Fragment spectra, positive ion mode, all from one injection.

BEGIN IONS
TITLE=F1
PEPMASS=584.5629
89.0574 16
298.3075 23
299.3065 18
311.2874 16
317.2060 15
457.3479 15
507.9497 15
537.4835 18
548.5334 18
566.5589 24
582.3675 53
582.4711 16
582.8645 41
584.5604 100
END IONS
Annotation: Composition C36H74NO4+; not identified further. A better scan would help confirm this. RT = 596 s

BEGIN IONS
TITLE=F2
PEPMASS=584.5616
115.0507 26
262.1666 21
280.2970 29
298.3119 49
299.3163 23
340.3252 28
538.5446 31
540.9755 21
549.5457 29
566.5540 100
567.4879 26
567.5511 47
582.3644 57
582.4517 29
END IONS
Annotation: Best ion formula, uncertain: C36H74NO4+. RT = 597 s

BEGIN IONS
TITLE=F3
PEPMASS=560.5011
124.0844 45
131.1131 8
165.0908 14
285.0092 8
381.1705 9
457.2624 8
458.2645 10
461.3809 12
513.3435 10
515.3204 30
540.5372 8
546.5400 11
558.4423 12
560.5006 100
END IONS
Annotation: Best ion formula, uncertain: C36H66NO3+. A better scan would help confirm this. RT = 598 s

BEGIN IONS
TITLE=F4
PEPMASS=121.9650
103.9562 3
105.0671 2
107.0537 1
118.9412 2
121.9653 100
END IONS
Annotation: Likely inorganic or metal-containing ion. A better scan would help confirm this. RT = 600 s

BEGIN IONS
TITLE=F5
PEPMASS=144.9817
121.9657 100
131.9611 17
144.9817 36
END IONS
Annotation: Likely inorganic or metal-containing ion. RT = 602 s

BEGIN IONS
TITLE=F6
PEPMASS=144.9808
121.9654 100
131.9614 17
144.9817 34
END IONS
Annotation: Likely inorganic or metal-containing ion. RT = 603 s

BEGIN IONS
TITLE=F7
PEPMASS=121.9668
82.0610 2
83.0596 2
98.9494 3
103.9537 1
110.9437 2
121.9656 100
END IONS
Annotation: Likely inorganic or metal-containing ion. RT = 606 s

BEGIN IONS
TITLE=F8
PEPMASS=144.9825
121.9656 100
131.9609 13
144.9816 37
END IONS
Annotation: Likely inorganic or metal-containing ion. RT = 611 s

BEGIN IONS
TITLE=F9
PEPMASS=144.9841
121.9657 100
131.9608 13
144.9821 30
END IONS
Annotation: Likely inorganic or metal-containing ion. A better scan would help confirm this. RT = 612 s

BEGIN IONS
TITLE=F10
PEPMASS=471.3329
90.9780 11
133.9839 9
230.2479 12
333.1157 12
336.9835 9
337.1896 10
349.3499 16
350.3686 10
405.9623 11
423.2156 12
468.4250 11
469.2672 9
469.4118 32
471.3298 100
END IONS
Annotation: Unassigned. RT = 613 s

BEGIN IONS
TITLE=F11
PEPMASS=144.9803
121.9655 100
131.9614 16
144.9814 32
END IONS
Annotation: Likely inorganic or metal-containing ion. RT = 617 s

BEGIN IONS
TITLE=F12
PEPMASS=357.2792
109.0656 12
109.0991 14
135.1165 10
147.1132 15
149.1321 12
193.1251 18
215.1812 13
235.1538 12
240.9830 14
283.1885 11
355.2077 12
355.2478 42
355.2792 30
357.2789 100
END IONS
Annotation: Composition C24H37O2+; not identified further. A better scan would help confirm this. RT = 617 s

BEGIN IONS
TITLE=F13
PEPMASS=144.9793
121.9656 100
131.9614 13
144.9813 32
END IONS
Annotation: Likely inorganic or metal-containing ion. A better scan would help confirm this. RT = 621 s

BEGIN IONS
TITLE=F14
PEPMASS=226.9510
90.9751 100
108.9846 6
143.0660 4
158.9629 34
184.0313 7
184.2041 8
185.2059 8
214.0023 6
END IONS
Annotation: Likely salt cluster ion: C3H3O6Na4+. RT = 628 s

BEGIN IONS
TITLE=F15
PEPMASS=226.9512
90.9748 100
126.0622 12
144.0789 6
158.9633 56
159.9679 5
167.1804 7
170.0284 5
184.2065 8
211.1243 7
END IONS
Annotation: Likely salt cluster ion: C3H3O6Na4+. RT = 628 s

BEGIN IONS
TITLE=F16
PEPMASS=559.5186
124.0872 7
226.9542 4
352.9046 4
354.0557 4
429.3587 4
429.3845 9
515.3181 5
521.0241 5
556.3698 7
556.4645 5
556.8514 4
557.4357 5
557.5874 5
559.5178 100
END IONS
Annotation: Best ion formula, uncertain: C34H68N2NaO2+. This ion alone may not settle the call. RT = 629 s

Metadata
Source: Homo sapiens
MS platform: maXis impact HD
Preparation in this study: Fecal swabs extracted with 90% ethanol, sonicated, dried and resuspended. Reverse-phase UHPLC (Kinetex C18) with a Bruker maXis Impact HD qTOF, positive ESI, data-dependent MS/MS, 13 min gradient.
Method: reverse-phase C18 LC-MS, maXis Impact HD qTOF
Extract: 90% ethanol-water
Material: stool (fecal swab)
Data set: American Gut Phase 1 - Metabolomics
Keywords: human, stool, fecal, metabolome
